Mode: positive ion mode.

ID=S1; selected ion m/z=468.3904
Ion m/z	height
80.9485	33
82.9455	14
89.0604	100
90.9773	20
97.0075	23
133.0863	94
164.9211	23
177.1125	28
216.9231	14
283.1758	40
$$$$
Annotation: C24H54NO7+; most likely C24H50O7 as [M+NH4]+. No structure assigned. Likely class: Organooxygen compounds. Estimated probability 0.78. Eluted at 3.5 min. Energy setting: 27.5.
Possible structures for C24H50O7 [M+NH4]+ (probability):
Hexaethylene glycol monododecyl ether, CCCCCCCCCCCCOCCOCCOCCOCCOCCOCCO 19%
other 81%
Peak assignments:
283.1758: C12H27O7+ (loss of C12H27N)

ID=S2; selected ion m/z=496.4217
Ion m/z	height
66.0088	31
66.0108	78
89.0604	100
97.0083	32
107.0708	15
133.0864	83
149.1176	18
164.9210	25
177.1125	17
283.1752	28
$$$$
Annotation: C26H58NO7+; most likely C26H54O7 as [M+NH4]+. No structure assigned. Estimated probability 0.88. Eluted at 3.5 min. Energy setting: 27.5.
Possible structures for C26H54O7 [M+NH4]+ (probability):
3,6,9,12,15,18-Hexaoxadotriacontan-1-ol, CCCCCCCCCCCCCCOCCOCCOCCOCCOCCOCCO 30%
CCCCCCCCCCCCC(C)OCCOCCOCCOCCOCCOCCO (in silico) 5%
other 65%
Peak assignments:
66.0108: C4H2O+•
107.0708: C4H11O3+
149.1176: C7H17O3+
283.1752: C12H27O7+

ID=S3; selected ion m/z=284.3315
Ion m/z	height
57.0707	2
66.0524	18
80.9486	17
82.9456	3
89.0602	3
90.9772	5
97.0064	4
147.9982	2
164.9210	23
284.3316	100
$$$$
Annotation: Low-mass fragments fit 57.0707 C4H9+. Formula: undetermined. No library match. The spectrum may be mixed. Eluted at 3.5 min. Energy setting: 27.5.

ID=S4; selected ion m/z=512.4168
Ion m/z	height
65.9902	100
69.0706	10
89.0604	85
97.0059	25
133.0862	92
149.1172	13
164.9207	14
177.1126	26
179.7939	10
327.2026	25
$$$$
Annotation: Ion formula probably C26H58NO8+. Likely class: Organooxygen compounds. Estimated probability 0.78. Eluted at 3.5 min. Energy setting: 27.5.
Peak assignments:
69.0706: C5H9+
89.0604: C4H9O2+
133.0862: C6H13O3+
149.1172: C7H17O3+
177.1126: C8H17O4+
327.2026: C14H31O8+ (loss of C12H27N)

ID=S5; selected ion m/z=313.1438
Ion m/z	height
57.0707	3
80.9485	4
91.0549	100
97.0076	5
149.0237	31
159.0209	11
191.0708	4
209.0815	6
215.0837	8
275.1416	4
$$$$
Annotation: Likely Benzyl butyl phthalate, CCCCOC(=O)c1ccccc1C(=O)OCc1ccccc1 or a close isomer (C19H20O4, [M+H]+). Likely class: Benzene and substituted derivatives. Estimated probability 0.83. Eluted at 3.5 min. Energy setting: 27.5.
Possible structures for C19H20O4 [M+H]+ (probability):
Benzyl butyl phthalate, CCCCOC(=O)c1ccccc1C(=O)OCc1ccccc1 83%
other 17%
Peak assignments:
91.0549: C7H7+
149.0237: C8H5O3+ (loss of C11H16O)
191.0708: C11H11O3+ (loss of C8H10O)
209.0815: C11H13O4+ (loss of C8H8)

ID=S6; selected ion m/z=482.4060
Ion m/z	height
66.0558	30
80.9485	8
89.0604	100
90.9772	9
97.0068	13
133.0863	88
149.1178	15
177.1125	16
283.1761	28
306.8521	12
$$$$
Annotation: C25H56NO7+; most likely C25H52O7 as [M+NH4]+. No structure assigned. Likely class: Organooxygen compounds. Estimated probability 0.87. Eluted at 3.5 min. Energy setting: 27.5.
Possible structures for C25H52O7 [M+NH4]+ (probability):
CCCCCCCCCCCCCOCCOCCOCCOCCOCCOCCO 27%
CCCCCCCCCCCC(C)OCCOCCOCCOCCOCCOCCO (in silico) 8%
other 65%
Peak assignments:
149.1178: C7H17O3+
283.1761: C12H27O7+ (loss of C13H29N)

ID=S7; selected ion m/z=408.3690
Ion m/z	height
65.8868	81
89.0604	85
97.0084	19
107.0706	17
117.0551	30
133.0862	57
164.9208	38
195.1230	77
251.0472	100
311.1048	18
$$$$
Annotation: Ion formula probably C22H50NO5+. Estimated probability 0.64. The spectrum may be mixed. Eluted at 3.5 min. Energy setting: 27.5.
Possible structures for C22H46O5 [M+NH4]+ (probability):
2-[2-[2-(2-tetradecoxyethoxy)ethoxy]ethoxy]ethanol, CCCCCCCCCCCCCCOCCOCCOCCOCCO 39%
CCCCCCCCCCCCC(C)OCCOCCOCCOCCO (in silico) 3%
other 58%
Peak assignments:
107.0706: C4H11O3+
117.0551: C5H9O3+
195.1230: C8H19O5+

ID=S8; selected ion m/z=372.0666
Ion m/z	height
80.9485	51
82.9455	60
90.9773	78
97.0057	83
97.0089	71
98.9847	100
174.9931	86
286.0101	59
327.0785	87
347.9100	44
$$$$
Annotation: Reads as inorganic or metal-containing ion. A better scan would help confirm this. Estimated probability 0.78. The spectrum may be mixed. Eluted at 3.5 min. Energy setting: 27.5.

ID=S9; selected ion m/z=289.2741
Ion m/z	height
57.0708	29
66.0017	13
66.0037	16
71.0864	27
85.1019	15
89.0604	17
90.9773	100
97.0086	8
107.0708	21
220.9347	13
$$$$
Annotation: Ion formula probably C17H37O3+. A better scan would help confirm this. Much of the strong signal is not assigned to this ion. The spectrum may be mixed. Eluted at 3.5 min. Energy setting: 27.5.

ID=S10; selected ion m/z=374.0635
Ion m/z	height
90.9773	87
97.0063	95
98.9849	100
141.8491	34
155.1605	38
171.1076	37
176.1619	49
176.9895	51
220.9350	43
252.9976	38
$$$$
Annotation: Reads as inorganic or metal-containing ion. A better scan would help confirm this. Estimated probability 0.78. Eluted at 3.5 min. Energy setting: 27.5.

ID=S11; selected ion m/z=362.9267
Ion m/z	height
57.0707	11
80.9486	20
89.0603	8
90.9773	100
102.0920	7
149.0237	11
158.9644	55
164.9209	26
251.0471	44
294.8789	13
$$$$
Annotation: Probably not a sample metabolite as such: salt cluster ion, C5H5O10Na6+. Estimated probability 0.94. The spectrum may be mixed. Eluted at 3.5 min. Energy setting: 27.5.

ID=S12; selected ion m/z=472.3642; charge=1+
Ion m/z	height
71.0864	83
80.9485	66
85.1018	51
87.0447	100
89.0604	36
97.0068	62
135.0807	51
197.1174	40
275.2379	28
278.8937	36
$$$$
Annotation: Ion formula probably C26H50NO6+. The call may need more than this one scan. Estimated probability 0.78. Eluted at 3.6 min. Energy setting: 27.5.
Peak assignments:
71.0864: C5H11+
85.1018: C6H13+
87.0447: C4H7O2+
135.0807: C9H11O+
197.1174: C11H17O3+

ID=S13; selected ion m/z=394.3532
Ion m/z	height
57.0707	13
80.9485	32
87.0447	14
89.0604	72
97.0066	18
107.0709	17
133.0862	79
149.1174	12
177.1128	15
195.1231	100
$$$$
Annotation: C21H48NO5+; most likely C21H44O5 as [M+NH4]+. No structure assigned. Likely class: Organooxygen compounds. Estimated probability 0.90. Eluted at 3.6 min. Energy setting: 27.5.
Possible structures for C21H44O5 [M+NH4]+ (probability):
2-[2-[2-(2-tridecoxyethoxy)ethoxy]ethoxy]ethanol, CCCCCCCCCCCCCOCCOCCOCCOCCO 23%
CCCCCCCCCCCC(C)OCCOCCOCCOCCO (in silico) 4%
other 73%
Peak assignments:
57.0707: C4H9+
87.0447: C4H7O2+
107.0709: C4H11O3+
149.1174: C7H17O3+
195.1231: C8H19O5+ (loss of C13H29N)

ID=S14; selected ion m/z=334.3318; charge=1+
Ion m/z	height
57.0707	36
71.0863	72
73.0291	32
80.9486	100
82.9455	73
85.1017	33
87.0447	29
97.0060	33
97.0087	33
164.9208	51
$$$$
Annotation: Ion formula probably C19H44NO3+. A better scan would help confirm this. Much of the strong signal is not assigned to this ion. Eluted at 3.6 min. Energy setting: 27.5.

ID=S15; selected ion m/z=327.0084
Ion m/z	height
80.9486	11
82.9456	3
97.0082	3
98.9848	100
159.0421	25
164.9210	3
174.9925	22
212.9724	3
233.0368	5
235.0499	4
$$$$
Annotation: Ion formula probably C9H19Cl3O4P+. The spectrum may be mixed. Eluted at 3.6 min. Energy setting: 27.5.

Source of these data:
Source: Homo sapiens
MS platform: Thermo Q Exactive Orbitrap
Sample metadata: time: day 12; material: Adipocyte spheroids; extract: hexane phase; treatment: adipogenic differentiation cocktail; strain: TERT-hWA; method: hexane phase; reversed phase C18; positive mode
Title: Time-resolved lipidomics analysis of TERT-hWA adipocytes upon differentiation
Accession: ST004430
